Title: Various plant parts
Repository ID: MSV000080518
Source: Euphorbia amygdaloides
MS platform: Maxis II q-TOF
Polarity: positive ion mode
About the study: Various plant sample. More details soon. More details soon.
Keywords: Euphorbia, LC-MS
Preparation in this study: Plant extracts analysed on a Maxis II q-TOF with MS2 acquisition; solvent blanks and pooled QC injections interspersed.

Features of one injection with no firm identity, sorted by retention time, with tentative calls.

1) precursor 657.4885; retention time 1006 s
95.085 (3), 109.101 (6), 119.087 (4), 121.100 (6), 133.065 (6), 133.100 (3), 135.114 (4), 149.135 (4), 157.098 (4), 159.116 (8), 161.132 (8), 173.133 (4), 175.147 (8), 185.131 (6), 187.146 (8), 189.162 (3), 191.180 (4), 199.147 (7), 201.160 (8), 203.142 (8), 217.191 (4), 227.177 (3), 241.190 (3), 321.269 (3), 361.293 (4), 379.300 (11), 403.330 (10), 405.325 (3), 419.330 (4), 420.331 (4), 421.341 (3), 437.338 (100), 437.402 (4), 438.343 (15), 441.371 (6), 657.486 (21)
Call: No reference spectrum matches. No confident formula. Small ions: 159.116 C12H15+, 109.101 C8H13+.

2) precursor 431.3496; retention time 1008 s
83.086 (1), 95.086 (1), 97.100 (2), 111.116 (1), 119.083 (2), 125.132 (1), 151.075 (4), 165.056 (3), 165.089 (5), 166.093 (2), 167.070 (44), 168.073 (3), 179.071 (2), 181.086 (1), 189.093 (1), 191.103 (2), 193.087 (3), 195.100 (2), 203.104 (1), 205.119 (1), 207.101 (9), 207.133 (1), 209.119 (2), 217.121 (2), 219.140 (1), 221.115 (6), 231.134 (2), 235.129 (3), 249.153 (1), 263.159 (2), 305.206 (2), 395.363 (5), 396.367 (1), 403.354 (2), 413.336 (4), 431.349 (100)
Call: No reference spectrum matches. Candidate ion formulas, none certain: C28H47O3+ (40% of fragment height). If C28H47O3+: peaks explained: 403.354 C27H47O2+, 217.121 C14H17O2+, 207.101 C12H15O3+, 195.100 C11H15O3+, 167.070 C9H11O3+, 165.089 C10H13O2+, 151.075 C9H11O2+.

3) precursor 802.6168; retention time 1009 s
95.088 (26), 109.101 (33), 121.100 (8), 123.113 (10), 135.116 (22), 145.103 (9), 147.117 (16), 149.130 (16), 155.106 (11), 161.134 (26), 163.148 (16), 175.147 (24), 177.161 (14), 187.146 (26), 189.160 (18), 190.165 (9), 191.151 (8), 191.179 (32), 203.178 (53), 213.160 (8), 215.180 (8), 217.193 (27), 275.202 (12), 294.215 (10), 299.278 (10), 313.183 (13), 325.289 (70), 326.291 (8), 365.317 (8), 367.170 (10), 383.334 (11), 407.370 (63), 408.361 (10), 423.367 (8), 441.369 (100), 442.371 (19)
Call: Best ion formula, uncertain: C48H84NO8+.
Fragment ions: m/z 109.101 C8H13+; m/z 135.116 C10H15+; m/z 155.106 C9H15O2+; m/z 163.148 C12H19+; m/z 175.147 C13H19+; m/z 191.179 C14H23+; m/z 203.178 C15H23+; m/z 217.193 C16H25+; m/z 313.183 C13H29O8+; m/z 325.289 C24H37+; m/z 365.317 C27H41+; m/z 408.361 C29H46N+; m/z 441.369 C30H49O2+

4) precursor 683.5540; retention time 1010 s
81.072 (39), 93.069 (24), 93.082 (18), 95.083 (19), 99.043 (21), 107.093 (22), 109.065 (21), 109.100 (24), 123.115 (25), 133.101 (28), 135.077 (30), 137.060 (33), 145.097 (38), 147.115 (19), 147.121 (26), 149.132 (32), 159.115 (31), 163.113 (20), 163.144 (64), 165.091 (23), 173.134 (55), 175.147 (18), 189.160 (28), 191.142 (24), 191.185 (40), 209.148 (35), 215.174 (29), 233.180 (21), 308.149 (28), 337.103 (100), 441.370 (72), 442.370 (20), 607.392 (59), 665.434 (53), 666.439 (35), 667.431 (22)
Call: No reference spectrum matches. No confident formula. Small ions: 149.132 C11H17+, 145.097 C6H13N2O2+, 109.100 C8H13+, 93.069 C7H9+.

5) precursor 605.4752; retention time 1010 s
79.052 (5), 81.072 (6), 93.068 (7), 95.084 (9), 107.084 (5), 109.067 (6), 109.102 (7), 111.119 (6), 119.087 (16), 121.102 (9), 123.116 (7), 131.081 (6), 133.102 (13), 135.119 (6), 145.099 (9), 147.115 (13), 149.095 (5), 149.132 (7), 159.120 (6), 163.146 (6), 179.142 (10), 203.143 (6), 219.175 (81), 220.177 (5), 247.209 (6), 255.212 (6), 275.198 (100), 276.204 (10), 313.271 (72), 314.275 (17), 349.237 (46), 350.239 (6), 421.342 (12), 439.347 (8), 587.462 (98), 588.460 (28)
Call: Best ion formula, uncertain: C37H65O6+.
Fragment ions: m/z 107.084 C8H11+; m/z 123.116 C9H15+; m/z 149.095 C10H13O+; m/z 149.132 C11H17+; m/z 163.146 C12H19+; m/z 179.142 C12H19O+; m/z 275.198 C18H27O2+; m/z 313.271 C19H37O3+; m/z 349.237 C21H33O4+; m/z 587.462 C37H63O5+ (H2O lost)

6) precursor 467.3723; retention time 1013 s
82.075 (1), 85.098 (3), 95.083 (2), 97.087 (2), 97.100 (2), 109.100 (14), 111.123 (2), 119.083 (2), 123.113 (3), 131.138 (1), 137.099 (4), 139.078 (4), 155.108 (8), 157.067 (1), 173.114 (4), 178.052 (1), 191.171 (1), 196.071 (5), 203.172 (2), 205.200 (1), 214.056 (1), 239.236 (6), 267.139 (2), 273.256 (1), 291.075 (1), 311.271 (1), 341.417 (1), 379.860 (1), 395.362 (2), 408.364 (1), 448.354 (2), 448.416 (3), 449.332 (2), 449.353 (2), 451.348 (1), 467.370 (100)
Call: Best ion formula, uncertain: C28H51O5+. May be an in-source fragment.

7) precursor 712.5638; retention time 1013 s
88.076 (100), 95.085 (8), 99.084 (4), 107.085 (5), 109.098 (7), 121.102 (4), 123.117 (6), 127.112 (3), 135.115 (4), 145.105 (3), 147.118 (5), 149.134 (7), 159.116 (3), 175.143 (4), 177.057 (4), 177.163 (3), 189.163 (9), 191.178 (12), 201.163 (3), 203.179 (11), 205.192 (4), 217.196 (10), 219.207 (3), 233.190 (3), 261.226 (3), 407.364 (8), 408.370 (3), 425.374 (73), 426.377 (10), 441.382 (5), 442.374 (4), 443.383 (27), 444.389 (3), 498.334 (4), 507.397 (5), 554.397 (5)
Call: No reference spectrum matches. No confident formula. Small ions: 95.085 C7H11+, 88.076 C4H10NO+.

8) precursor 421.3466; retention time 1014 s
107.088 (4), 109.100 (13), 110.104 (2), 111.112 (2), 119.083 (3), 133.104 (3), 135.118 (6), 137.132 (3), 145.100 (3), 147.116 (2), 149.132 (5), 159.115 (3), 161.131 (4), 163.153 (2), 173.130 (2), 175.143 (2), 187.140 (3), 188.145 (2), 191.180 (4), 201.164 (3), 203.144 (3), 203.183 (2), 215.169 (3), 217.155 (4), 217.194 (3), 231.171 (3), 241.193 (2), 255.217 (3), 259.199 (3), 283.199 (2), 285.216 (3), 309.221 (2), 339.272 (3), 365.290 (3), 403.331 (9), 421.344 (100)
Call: Best ion formula, uncertain: C30H45O+.
